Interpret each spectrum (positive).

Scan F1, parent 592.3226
86.097 : 19 [C5H12N+];
104.107 : 100 [C5H14NO+];
105.110 : 3;
146.982 : 6 [C2H5NaO4P+];
184.074 : 4;
409.257 : 15 [C21H38NaO6+];
533.249 : 22 [C23H43NaO10P+ (C3H9N lost)];
534.254 : 3;
592.324 : 4 [precursor]
Assignment: Tentatively the lipid LPC 18:1;O3 (C26H52NO10P, [M+Na]+). Estimated probability 0.55. Observed at 3.7 min.

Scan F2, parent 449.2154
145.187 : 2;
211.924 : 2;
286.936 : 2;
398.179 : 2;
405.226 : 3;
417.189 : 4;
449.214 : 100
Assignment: Ion formula probably C22H34NaO8+. This scan alone may not settle the call. Observed at 4.2 min.

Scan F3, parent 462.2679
105.070 : 11 [C8H9+];
107.086 : 13 [C8H11+];
119.086 : 11 [C9H11+];
126.022 : 100 [C2H8NO3S+];
145.101 : 12 [C11H13+];
159.117 : 20 [C12H15+];
171.117 : 10 [C13H15+];
185.133 : 11 [C14H17+];
199.148 : 22 [C15H19+];
208.064 : 28 [C7H14NO4S+];
209.133 : 44 [C16H17+];
211.148 : 12 [C16H19+];
213.164 : 19 [C16H21+];
227.144 : 38 [C16H19O+];
227.179 : 15 [C17H23+];
319.242 : 42 [C24H31+];
337.253 : 75 [C24H33O+];
462.268 : 63 [precursor]
Assignment: Ion formula probably C26H40NO4S+. Estimated probability 0.64. Observed at 4.2 min.

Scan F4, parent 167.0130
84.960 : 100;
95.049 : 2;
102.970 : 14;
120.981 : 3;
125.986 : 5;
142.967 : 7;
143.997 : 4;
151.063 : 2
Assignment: Likely calcium adduct ion: CaC5H7N2O2+. Estimated probability 0.86. Observed at 4.0 min.

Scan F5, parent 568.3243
56.015 : 4;
60.081 : 4;
64.940 : 4;
70.066 : 20 [C4H8N+];
72.081 : 8 [C4H10N+];
84.045 : 8 [C4H6NO+];
86.097 : 27 [C5H12N+];
104.107 : 66 [C5H14NO+];
130.049 : 8 [C5H8NO3+];
136.076 : 10 [C8H10NO+];
147.077 : 9;
159.077 : 6;
184.074 : 100 [C5H15NO4P+];
187.071 : 5
Assignment: Tentatively the lipid PC 18:1;O2 (C26H50NO10P, [M+H]+). Estimated probability 0.80. Observed at 3.9 min.

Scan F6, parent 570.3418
60.081 : 3;
86.097 : 13 [C5H12N+];
104.107 : 52 [C5H14NO+];
125.000 : 3;
184.074 : 100 [C5H15NO4P+]
Assignment: Tentatively the lipid LPC 18:1;O3 (C26H52NO10P, [M+H]+). Estimated probability 0.95. Observed at 3.7 min.

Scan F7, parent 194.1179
58.066 : 18 [C3H8N+];
106.065 : 1;
107.049 : 3 [C7H7O+ (C4H9NO lost)];
135.044 : 59 [C8H7O2+ (C3H9N lost)];
136.048 : 1;
194.118 : 100 [precursor]
Assignment: Tentatively (4-carboxyphenyl)methyl-trimethylazanium, C[N+](C)(C)Cc1ccc(C(=O)O)cc1 (C11H16NO2, [M]+). Estimated probability 0.58. Observed at 3.7 min.
Possible structures for C11H16NO2 [M]+ (probability): 0.58 (4-carboxyphenyl)methyl-trimethylazanium, C[N+](C)(C)Cc1ccc(C(=O)O)cc1; 0.06 (3-carboxyphenyl)methyl-trimethylazanium, C[N+](C)(C)Cc1cccc(C(=O)O)c1; 0.36 none of these

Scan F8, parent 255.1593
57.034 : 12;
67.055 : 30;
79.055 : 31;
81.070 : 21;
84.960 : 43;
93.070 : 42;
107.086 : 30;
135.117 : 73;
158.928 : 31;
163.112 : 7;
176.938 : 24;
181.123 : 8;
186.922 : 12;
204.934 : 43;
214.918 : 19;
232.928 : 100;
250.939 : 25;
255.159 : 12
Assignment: Ion formula C14H23O4+; adduct and structure open. This scan alone may not settle the call. Some main peaks are unassigned, so the spectrum may be mixed. Observed at 4.0 min.

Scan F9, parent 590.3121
68.913 : 5;
70.066 : 8 [C4H8N+];
72.081 : 7 [C4H10N+];
81.034 : 5 [C5H5O+];
84.081 : 8 [C5H10N+];
86.097 : 32 [C5H12N+];
100.861 : 6;
104.107 : 100 [C5H14NO+];
138.121 : 6;
184.073 : 41 [C5H15NO4P+];
241.159 : 7 [C17H21O+];
258.923 : 5;
283.912 : 6;
531.231 : 7
Assignment: Ion formula probably C28H49NO10P+. Estimated probability 0.51. Observed at 3.9 min.
Possible structures (probability): 0.07 2-(prostaglandin G2)-glycero-3-phosphocholine, CCCCCC(C=CC1C2CC(OO2)C1CC=CCCCC(=O)OC(CO)COP(=O)([O-])OCC[N+](C)(C)C)OO as [M+H-H2O]+; 0.04 CCC=CCC(O)C=CC1C2CC(OO2)C1CC=CCCCC(=O)OC(CO)COP(=O)([O-])OCC[N+](C)(C)C as [M+H]+ (in silico); 0.89 none of these

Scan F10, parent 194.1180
58.066 : 17 [C3H8N+];
71.952 : 3;
81.034 : 3 [C5H5O+];
81.070 : 3 [C6H9+];
93.070 : 1;
107.049 : 4 [C7H7O+ (C4H9NO lost)];
135.044 : 62 [C8H7O2+ (C3H9N lost)];
136.048 : 2;
194.118 : 100 [precursor]
Assignment: Tentatively (4-carboxyphenyl)methyl-trimethylazanium, C[N+](C)(C)Cc1ccc(C(=O)O)cc1 (C11H16NO2, [M]+). Estimated probability 0.57. Observed at 4.2 min.
Possible structures for C11H16NO2 [M]+ (probability): 0.57 (4-carboxyphenyl)methyl-trimethylazanium, C[N+](C)(C)Cc1ccc(C(=O)O)cc1; 0.06 (3-carboxyphenyl)methyl-trimethylazanium, C[N+](C)(C)Cc1cccc(C(=O)O)c1; 0.37 none of these

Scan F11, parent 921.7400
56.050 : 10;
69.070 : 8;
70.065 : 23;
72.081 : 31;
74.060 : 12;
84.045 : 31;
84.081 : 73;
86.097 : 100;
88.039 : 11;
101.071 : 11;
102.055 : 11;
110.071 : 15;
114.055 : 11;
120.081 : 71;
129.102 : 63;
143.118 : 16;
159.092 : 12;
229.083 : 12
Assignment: Low-mass fragments fit 159.092 C10H11N2+, 143.118 C7H15N2O+, 129.102 C6H13N2O+, 120.081 C8H10N+, 114.055 C5H8NO2+, 110.071 C5H8N3+, 102.055 C4H8NO2+, 101.071 C4H9N2O+, 88.039 C3H6NO2+, 86.097 C5H12N+, 84.081 C5H10N+, 84.045 C4H6NO+, 74.060 C3H8NO+, 72.081 C4H10N+, 70.065 C4H8N+, 69.070 C5H9+, 56.050 C3H6N+. Observed at 4.2 min.

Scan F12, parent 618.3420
84.081 : 5 [C5H10N+];
86.097 : 34 [C5H12N+];
104.107 : 98 [C5H14NO+];
112.114 : 5;
125.000 : 9 [C2H6O4P+];
184.074 : 100 [C5H15NO4P+];
586.597 : 7
Assignment: Tentatively the lipid PC 22:4;O2 (C30H52NO10P, [M+H]+). This scan alone may not settle the call. Estimated probability 0.53. Observed at 4.0 min.

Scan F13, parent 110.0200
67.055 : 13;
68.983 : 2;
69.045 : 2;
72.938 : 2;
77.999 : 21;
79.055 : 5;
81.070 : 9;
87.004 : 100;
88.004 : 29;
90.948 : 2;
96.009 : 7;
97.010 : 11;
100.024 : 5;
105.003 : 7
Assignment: Likely magnesium adduct ion: MgC2H4N3O+. Estimated probability 0.91. Observed at 3.9 min.

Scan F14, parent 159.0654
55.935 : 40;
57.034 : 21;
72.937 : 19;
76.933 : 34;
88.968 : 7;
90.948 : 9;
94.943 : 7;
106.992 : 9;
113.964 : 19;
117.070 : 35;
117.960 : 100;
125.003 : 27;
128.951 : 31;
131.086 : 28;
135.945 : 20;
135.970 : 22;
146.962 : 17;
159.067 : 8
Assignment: Ion C7H11O4+, likely [M+H]+ of C7H10O4; structure open. Some main peaks are unassigned, so the spectrum may be mixed. Observed at 4.0 min.

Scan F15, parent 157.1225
55.055 : 43 [C4H7+];
69.070 : 82 [C5H9+ (C4H8O2 lost)];
71.086 : 18 [C5H11+ (C4H6O2 lost)];
74.938 : 30;
79.054 : 22 [C6H7+ (C3H10O2 lost)];
81.070 : 26 [C6H9+ (C3H8O2 lost)];
83.049 : 55 [C5H7O+ (C4H10O lost)];
93.070 : 50 [C7H9+ (C2H8O2 lost)];
95.086 : 22 [C7H11+ (C2H6O2 lost)];
97.065 : 24 [C6H9O+ (C3H8O lost)];
97.101 : 41 [C7H13+ (C2H4O2 lost)];
106.992 : 22;
115.964 : 100;
121.102 : 20 [C9H13+ (2 H2O lost)];
125.003 : 36;
133.975 : 24;
139.112 : 52 [C9H15O+ (H2O lost)];
157.122 : 23 [precursor]
Assignment: Ion C9H17O2+, likely [M+H]+ of C9H16O2; structure open. Estimated probability 0.72. Observed at 4.0 min.
Possible structures for C9H16O2 [M+H]+ (probability): 0.10 Delta-nonalactone, CCCCC1CCCC(=O)O1; 0.90 none of these

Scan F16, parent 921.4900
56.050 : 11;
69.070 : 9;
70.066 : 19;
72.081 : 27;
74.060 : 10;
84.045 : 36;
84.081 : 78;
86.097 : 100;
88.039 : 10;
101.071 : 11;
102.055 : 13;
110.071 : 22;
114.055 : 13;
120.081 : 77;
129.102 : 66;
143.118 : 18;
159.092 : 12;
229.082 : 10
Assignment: Low-mass fragments fit 159.092 C10H11N2+, 143.118 C7H15N2O+, 129.102 C6H13N2O+, 120.081 C8H10N+, 114.055 C5H8NO2+, 110.071 C5H8N3+, 102.055 C4H8NO2+, 101.071 C4H9N2O+, 88.039 C3H6NO2+, 86.097 C5H12N+, 84.081 C5H10N+, 84.045 C4H6NO+, 74.060 C3H8NO+, 72.081 C4H10N+, 70.066 C4H8N+, 69.070 C5H9+, 56.050 C3H6N+. Observed at 4.2 min.

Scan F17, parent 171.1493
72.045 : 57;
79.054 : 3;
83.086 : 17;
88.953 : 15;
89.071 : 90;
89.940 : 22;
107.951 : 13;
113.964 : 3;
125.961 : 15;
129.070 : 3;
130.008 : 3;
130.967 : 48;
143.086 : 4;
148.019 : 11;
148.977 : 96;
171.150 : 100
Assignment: Ion formula probably C9H19N2O+. Observed at 3.9 min.

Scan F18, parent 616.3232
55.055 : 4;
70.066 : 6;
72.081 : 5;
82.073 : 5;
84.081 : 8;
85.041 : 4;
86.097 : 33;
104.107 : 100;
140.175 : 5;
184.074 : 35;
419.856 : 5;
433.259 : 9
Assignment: Low-mass fragments fit 104.107 C5H14NO+, 86.097 C5H12N+, 84.081 C5H10N+, 72.081 C4H10N+, 70.066 C4H8N+. Candidate ion formulas, none certain: C32H46N3O9+, score 0.15. Observed at 4.0 min.

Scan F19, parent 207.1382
52.998 : 5;
57.070 : 59 [C4H9+];
77.932 : 7;
84.960 : 75;
85.065 : 8 [C5H9O+];
86.010 : 7;
125.986 : 12;
133.065 : 9 [C9H9O+ (C4H10O lost)];
135.081 : 12 [C9H11O+ (C4H8O lost)];
143.997 : 12;
149.060 : 13 [C9H9O2+ (C4H10 lost)];
151.076 : 14 [C9H11O2+ (C4H8 lost)];
161.096 : 14 [C11H13O+ (C2H6O lost)];
164.023 : 7;
184.970 : 16;
207.139 : 100 [precursor]
Assignment: Ion formula probably C13H19O2+. Estimated probability 0.65. Observed at 4.0 min.
Possible structures for C13H18O2 [M+H]+ (probability): 0.15 4-tert-butyl-2,6-dimethylbenzoic acid, Cc1cc(C(C)(C)C)cc(C)c1C(=O)O; 0.85 none of these

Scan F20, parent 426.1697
250.143 : 4 [C14H20NO3+];
280.100 : 100 [C14H18NO3S+];
281.103 : 9;
282.116 : 14 [C14H20NO3S+];
323.144 : 3;
408.159 : 8 [C19H26N3O5S+ (H2O lost)];
409.142 : 4;
426.170 : 3 [precursor]
Assignment: Ion formula probably C19H28N3O6S+. Estimated probability 0.58. Observed at 4.0 min.
Possible structures for C19H27N3O6S [M+H]+ (probability): 0.18 NC(CCC(=O)NC(CSCCCc1ccccc1)C(=O)NCC(=O)O)C(=O)O; 0.82 none of these

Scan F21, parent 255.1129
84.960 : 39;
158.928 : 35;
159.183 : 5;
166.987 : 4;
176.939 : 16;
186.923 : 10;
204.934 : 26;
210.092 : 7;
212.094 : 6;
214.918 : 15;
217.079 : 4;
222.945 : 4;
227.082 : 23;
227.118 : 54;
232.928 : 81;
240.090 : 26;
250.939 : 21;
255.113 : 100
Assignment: Ion formula C15H15N2O2+; adduct and structure open. This scan alone may not settle the call. Some main peaks are unassigned, so the spectrum may be mixed. Observed at 4.3 min.

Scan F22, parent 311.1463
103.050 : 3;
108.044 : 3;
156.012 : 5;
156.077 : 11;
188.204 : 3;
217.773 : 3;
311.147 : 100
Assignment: The ion at 156.077 would be the monomer if this is a proton-bound dimer. Low-mass fragments fit 156.077 C6H10N3O2+, 108.044 C6H6NO+, 103.050 C3H7N2O2+. Observed at 3.9 min.

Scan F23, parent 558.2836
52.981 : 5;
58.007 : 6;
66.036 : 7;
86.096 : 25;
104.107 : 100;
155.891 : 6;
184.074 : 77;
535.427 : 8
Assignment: Low-mass fragments fit 104.107 C5H14NO+, 86.096 C5H12N+. Candidate ion formulas, none certain: C27H45NO9P+, score 0.38. Observed at 4.1 min.

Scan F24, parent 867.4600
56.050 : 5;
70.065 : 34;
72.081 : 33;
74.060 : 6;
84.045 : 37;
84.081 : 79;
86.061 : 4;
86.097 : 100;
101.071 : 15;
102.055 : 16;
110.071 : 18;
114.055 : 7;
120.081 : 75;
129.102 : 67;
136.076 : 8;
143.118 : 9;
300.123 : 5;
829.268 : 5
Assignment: Low-mass fragments fit 143.118 C7H15N2O+, 136.076 C8H10NO+, 129.102 C6H13N2O+, 120.081 C8H10N+, 114.055 C5H8NO2+, 110.071 C5H8N3+, 102.055 C4H8NO2+, 101.071 C4H9N2O+, 86.097 C5H12N+, 84.081 C5H10N+, 84.045 C4H6NO+, 74.060 C3H8NO+, 72.081 C4H10N+, 70.065 C4H8N+, 56.050 C3H6N+. Observed at 4.3 min.

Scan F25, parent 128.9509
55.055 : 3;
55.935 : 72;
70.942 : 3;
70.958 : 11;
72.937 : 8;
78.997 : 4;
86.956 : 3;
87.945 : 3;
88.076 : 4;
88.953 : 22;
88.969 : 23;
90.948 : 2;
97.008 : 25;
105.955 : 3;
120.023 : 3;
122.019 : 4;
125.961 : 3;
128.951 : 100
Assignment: Likely inorganic or metal-containing ion. Estimated probability 0.80. Observed at 3.9 min.

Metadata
Organism: Mus musculus
Acquired on: Q Exactive
Preparation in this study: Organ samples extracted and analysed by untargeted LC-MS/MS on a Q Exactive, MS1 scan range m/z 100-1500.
Sample: sex: female
Dataset: ABX 3D Mouse Plates 22-28
Tags: 3DMouse
MassIVE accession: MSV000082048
